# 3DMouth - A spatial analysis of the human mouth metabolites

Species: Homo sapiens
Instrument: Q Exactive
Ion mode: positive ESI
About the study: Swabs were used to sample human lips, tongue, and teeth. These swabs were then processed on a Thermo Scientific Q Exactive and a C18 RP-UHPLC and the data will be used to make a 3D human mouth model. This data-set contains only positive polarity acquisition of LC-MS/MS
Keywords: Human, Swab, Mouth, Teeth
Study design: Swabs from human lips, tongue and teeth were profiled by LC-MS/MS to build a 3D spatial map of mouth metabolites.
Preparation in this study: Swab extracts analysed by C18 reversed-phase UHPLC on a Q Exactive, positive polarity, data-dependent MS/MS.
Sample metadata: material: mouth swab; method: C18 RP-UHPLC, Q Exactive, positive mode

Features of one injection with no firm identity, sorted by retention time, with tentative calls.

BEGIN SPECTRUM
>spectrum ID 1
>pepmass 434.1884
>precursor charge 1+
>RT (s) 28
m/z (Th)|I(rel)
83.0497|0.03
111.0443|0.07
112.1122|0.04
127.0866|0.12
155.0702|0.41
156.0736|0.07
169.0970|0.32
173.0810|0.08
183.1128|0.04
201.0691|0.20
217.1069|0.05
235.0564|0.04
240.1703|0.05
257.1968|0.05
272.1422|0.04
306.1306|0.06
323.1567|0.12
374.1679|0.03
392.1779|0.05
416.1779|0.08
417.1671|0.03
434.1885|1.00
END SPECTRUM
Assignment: C17H32N5O4S2+; most likely C17H31N5O4S2 as [M+H]+. No structure assigned. This scan alone may not settle the call. Estimated probability 0.81.
Peak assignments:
  m/z 83.0497 C5H7O+
  m/z 111.0443 C6H7O2+
  m/z 112.1122 C7H14N+
  m/z 127.0866 C6H11N2O+
  m/z 169.0970 C8H13N2O2+
  m/z 173.0810 C8H13O4+
  m/z 183.1128 C9H15N2O2+
  m/z 201.0691 C8H13N2O2S+
  m/z 240.1703 C12H22N3O2+ (loss of C5H10N2O2S2)
  m/z 257.1968 C12H25N4O2+ (loss of C5H7NO2S2)
  m/z 272.1422 C12H22N3O2S+ (loss of C5H10N2O2S)
  m/z 306.1306 C12H24N3O2S2+ (loss of C5H8N2O2)
  m/z 323.1567 C12H27N4O2S2+ (loss of C5H5NO2)
  m/z 374.1679 C15H28N5O2S2+ (loss of C2H4O2)
  m/z 392.1779 C15H30N5O3S2+ (loss of C2H2O)
  m/z 416.1779 C17H30N5O3S2+ (loss of H2O)
  m/z 434.1885 C17H32N5O4S2+ precursor

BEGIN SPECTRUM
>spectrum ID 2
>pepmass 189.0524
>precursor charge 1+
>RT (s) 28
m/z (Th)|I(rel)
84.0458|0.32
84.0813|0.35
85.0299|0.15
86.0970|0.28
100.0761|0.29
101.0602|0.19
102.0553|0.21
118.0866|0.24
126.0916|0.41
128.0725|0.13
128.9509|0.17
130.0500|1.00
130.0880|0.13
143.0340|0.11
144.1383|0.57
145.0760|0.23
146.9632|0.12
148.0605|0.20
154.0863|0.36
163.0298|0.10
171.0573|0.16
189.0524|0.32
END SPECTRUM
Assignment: By mass alone: 130.0500 C5H8NO3+, 102.0553 C4H8NO2+, 101.0602 C5H9O2+, 100.0761 C5H10NO+, 84.0813 C5H10N+. Commonly read as 84.0813 (lysine or pipecolate immonium), though other structures fit. No formula scored well. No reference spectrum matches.

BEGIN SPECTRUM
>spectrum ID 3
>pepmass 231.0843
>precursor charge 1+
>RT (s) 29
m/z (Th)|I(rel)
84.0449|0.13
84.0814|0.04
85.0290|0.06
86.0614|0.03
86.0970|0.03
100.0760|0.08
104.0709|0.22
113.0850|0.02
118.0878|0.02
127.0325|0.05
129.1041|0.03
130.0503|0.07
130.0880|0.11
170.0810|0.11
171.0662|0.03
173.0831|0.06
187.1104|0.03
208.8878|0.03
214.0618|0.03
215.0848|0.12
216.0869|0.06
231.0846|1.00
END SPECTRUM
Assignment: Ion formula probably C9H12N4NaO2+. This ion alone may not settle the call. Estimated probability 0.83.
Peak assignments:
  m/z 84.0449 C4H6NO+ (loss of C5H6N3NaO)
  m/z 84.0814 C5H10N+ (loss of C4H2N3NaO2)
  m/z 85.0290 C4H5O2+ (loss of C5H7N4Na)
  m/z 100.0760 C5H10NO+ (loss of C4H2N3NaO)
  m/z 104.0709 C4H10NO2+ (loss of C5H2N3Na)
  m/z 130.0503 C6H7N2Na+•
  m/z 173.0831 C9H9N4+ (loss of H3NaO2)
  m/z 231.0846 C9H12N4NaO2+ precursor

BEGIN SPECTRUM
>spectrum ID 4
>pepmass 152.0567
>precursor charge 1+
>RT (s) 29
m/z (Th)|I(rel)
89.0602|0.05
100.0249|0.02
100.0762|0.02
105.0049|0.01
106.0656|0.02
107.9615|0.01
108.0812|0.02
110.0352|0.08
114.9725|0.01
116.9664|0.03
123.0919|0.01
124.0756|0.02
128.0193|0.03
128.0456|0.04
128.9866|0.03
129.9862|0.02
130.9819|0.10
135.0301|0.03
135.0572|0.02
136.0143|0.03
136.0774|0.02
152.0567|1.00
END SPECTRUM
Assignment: Composition C5H6N5O+; not identified further.

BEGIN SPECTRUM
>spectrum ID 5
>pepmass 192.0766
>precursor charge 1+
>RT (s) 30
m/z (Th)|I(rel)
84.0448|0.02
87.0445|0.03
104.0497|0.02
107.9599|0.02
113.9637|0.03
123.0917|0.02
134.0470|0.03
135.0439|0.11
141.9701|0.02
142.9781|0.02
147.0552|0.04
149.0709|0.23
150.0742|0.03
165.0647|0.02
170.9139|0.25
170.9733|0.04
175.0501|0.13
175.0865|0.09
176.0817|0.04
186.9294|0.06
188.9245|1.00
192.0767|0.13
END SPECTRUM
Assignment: Ion formula probably C9H10N3O2+. Some main peaks are unassigned, so the spectrum may be mixed.

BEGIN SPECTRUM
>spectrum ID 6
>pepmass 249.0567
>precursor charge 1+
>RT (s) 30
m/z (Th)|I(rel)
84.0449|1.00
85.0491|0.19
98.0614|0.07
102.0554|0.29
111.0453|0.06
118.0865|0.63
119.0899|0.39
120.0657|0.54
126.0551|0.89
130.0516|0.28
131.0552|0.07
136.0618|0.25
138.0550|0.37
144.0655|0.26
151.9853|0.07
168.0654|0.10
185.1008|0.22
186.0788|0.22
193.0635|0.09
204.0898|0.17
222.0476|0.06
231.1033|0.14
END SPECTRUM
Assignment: No formula scored well. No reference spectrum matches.

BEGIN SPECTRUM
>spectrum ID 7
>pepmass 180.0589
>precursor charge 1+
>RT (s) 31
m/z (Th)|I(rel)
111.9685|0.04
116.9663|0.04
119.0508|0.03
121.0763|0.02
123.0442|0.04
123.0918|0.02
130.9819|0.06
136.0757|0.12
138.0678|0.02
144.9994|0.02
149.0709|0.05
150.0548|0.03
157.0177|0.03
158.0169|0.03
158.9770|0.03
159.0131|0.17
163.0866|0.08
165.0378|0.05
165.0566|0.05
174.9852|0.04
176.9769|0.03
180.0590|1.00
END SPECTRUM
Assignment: By mass alone: 121.0763 C7H9N2+. No formula scored well. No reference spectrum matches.

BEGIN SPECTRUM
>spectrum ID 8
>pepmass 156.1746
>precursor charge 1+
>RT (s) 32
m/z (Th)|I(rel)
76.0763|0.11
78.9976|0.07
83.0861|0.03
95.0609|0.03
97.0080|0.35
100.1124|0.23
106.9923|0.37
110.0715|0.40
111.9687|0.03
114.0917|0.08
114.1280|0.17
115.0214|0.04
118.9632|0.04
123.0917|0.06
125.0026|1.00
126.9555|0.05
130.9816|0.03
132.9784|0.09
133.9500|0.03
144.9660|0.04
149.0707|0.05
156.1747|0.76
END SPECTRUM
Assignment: Composition C10H22N+; not identified further. Some main peaks are unassigned, so the spectrum may be mixed.

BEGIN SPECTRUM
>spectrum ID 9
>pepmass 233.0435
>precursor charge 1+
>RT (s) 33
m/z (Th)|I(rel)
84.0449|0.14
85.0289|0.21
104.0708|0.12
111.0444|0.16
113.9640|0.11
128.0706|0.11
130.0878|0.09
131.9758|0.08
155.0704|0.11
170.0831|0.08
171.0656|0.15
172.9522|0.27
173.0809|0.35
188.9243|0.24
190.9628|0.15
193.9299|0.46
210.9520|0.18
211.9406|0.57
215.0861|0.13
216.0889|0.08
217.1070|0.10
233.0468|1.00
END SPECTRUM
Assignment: Likely inorganic or metal-containing ion. This scan alone may not settle the call. Estimated probability 0.78.

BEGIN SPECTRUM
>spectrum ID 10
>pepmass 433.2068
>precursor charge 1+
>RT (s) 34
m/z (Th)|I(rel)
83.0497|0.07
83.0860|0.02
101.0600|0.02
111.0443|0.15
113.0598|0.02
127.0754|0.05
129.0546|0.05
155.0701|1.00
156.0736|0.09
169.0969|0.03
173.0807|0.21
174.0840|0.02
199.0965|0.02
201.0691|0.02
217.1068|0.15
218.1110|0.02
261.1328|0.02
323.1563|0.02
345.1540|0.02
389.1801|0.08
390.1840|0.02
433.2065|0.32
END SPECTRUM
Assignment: [M+H]+ of C20H32O10; best candidate, uncertain: 1,4,7,14,17,20-hexaoxacyclohexacosane-8,13,21,26-tetrone, O=C1CCCCC(=O)OCCOCCOC(=O)CCCCC(=O)OCCOCCO1. Class: Carboxylic acids and derivatives. Estimated probability 0.67.
Structure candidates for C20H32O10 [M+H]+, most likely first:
  0.67 1,4,7,14,17,20-hexaoxacyclohexacosane-8,13,21,26-tetrone, O=C1CCCCC(=O)OCCOCCOC(=O)CCCCC(=O)OCCOCCO1
  0.33 something else
Peak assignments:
  m/z 83.0497 C5H7O+
  m/z 111.0443 C6H7O2+
  m/z 127.0754 C7H11O2+
  m/z 129.0546 C6H9O3+
  m/z 173.0807 C8H13O4+
  m/z 217.1068 C10H17O5+
  m/z 389.1801 C18H29O9+ (loss of C2H4O)
  m/z 433.2065 C20H33O10+ precursor

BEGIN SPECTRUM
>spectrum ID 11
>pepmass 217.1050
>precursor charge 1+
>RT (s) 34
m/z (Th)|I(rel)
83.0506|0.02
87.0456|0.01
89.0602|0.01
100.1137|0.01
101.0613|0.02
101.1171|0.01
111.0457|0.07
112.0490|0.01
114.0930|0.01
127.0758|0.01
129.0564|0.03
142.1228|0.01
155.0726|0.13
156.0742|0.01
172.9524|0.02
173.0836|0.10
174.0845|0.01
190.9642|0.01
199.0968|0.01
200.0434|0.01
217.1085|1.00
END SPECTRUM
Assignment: By mass alone: 89.0602 C4H9O2+. No formula scored well. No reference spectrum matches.

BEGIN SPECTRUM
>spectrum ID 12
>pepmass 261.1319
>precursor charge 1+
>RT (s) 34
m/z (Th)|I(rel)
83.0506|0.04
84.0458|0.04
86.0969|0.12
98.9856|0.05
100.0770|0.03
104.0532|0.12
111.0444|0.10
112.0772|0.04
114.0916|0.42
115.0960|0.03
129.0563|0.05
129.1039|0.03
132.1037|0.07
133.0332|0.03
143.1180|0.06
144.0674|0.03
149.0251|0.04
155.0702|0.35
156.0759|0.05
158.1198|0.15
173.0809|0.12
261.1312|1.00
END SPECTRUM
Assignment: By mass alone: 114.0916 C6H12NO+, 111.0444 C6H7O2+, 86.0969 C5H12N+. Commonly read as 86.0969 (leucine or isoleucine immonium), though other structures fit. No formula scored well. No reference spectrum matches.

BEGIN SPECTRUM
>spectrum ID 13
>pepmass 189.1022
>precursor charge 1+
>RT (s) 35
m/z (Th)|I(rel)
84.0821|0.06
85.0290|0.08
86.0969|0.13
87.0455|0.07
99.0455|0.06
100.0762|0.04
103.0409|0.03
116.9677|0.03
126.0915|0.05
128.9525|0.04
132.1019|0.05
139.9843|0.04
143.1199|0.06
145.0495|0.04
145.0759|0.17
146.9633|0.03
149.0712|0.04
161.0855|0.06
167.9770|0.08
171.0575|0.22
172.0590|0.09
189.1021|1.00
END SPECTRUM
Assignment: C11H13N2O+; most likely C11H12N2O as [M+H]+. No structure assigned.

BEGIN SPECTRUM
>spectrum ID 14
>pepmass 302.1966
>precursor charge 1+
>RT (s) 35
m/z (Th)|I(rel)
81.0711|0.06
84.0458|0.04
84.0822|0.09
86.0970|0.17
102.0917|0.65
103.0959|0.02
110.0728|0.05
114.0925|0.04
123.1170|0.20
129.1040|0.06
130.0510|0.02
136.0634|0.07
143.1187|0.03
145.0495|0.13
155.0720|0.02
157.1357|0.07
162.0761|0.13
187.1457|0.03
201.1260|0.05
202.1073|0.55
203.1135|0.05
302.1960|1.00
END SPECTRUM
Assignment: Ion formula probably C15H28NO5+. Estimated probability 0.66.
Structure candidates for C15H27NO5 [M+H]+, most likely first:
  0.41 CC1(C)CC(O)CC(C)(C)N1CCOC(=O)CCC(=O)O
  0.08 CC1(C)CC(OC(=O)CCC(=O)O)CC(C)(C)N1CCO
  0.51 something else
Peak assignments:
  m/z 86.0970 C5H12N+
  m/z 102.0917 C5H12NO+
  m/z 114.0925 C6H12NO+ (loss of C9H16O4)
  m/z 123.1170 C9H15+ (loss of C6H13NO5)
  m/z 145.0495 C6H9O4+ (loss of C9H19NO)
  m/z 162.0761 C6H12NO4+ (loss of C9H16O)
  m/z 202.1073 C9H16NO4+ (loss of C6H12O)
  m/z 302.1960 C15H28NO5+ precursor

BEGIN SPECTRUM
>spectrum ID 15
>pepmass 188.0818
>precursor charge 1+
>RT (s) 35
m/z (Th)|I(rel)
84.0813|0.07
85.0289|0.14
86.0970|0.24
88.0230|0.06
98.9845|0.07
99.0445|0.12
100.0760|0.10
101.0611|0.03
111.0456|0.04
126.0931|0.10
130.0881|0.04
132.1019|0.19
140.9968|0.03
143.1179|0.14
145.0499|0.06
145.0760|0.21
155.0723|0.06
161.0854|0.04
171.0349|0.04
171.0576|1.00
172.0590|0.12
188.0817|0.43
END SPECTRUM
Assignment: C10H10N3O+; most likely C10H9N3O as [M+H]+. No structure assigned.

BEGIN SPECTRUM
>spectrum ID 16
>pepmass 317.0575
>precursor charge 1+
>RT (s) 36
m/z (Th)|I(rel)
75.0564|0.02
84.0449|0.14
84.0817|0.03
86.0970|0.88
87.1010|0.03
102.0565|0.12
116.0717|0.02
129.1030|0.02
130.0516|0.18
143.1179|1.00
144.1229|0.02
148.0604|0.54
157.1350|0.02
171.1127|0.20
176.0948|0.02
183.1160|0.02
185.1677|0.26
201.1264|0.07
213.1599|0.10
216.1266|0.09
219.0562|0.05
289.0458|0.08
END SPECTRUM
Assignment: By mass alone: 86.0970 C5H12N+, 84.0449 C4H6NO+. Commonly read as 86.0970 (leucine or isoleucine immonium), though other structures fit. No formula scored well. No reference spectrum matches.

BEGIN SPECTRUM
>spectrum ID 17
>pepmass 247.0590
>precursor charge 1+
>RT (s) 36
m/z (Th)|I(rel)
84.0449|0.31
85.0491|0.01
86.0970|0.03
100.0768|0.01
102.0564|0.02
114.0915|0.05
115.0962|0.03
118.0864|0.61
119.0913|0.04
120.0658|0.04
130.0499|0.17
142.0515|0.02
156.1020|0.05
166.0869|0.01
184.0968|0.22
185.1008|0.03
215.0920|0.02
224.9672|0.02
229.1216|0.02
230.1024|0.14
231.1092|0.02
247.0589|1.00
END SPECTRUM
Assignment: Ion formula probably C9H12KN4O2+. This ion alone may not settle the call.

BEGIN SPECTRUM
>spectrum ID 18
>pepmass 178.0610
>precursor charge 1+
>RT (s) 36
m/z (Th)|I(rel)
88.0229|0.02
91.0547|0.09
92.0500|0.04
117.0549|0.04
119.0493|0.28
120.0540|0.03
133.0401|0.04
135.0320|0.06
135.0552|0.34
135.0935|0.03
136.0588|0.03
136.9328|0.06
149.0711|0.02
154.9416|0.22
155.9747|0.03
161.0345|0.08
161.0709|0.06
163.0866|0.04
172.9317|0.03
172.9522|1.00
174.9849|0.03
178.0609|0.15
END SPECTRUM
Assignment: Composition C8H8N3O2+; not identified further.

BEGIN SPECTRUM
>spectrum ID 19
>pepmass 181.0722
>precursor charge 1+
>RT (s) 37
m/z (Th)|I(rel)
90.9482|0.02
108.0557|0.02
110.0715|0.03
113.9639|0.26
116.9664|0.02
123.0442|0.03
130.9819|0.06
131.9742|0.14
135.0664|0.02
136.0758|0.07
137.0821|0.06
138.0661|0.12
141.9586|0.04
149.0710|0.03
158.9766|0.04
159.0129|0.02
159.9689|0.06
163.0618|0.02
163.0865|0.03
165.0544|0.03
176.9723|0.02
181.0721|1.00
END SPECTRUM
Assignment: C7H9N4O2+; most likely C7H8N4O2 as [M+H]+. No structure assigned.

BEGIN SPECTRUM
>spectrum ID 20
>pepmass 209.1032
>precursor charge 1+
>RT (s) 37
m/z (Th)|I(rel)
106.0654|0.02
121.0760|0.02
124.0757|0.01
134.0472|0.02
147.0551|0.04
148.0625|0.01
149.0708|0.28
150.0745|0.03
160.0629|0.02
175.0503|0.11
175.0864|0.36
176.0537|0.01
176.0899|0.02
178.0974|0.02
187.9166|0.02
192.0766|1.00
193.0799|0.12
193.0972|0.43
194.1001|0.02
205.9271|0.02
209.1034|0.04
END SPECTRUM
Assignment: C9H13N4O2+; most likely C9H12N4O2 as [M+H]+. No structure assigned. Estimated probability 0.72.
Structure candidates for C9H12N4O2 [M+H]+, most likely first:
  0.41 [3-(carbamoylamino)-4-methylphenyl]urea, Cc1ccc(NC(N)=O)cc1NC(N)=O
  0.03 [3-(carbamoylamino)-2-methylphenyl]urea, Cc1c(NC(N)=O)cccc1NC(N)=O
  0.56 something else
Peak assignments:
  m/z 147.0551 C8H7N2O+ (loss of CH6N2O)
  m/z 149.0708 C8H9N2O+ (loss of CH4N2O)
  m/z 192.0766 C9H10N3O2+ (loss of NH3)
  m/z 209.1034 C9H13N4O2+ precursor

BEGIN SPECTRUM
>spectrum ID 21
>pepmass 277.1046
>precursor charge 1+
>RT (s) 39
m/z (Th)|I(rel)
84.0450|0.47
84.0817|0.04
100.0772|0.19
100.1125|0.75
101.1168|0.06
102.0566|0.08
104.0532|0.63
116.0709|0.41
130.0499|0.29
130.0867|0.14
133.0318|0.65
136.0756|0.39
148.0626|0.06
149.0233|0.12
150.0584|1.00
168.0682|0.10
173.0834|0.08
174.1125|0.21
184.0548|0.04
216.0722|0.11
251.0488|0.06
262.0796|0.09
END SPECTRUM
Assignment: By mass alone: 130.0867 C6H12NO2+, 130.0499 C5H8NO3+, 116.0709 C5H10NO2+, 100.1125 C6H14N+, 84.0450 C4H6NO+. Commonly read as 84.0450 (glutamate or glutamine fragment), though other structures fit. No formula scored well. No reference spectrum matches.

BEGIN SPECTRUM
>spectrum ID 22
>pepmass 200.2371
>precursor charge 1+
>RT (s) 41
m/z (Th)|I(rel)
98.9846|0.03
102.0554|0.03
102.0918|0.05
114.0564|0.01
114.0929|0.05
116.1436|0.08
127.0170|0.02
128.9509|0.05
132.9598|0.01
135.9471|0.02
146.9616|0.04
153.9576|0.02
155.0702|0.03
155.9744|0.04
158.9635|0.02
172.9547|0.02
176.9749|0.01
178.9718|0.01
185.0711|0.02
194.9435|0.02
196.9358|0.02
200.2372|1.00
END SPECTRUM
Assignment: Composition C13H30N+; not identified further.
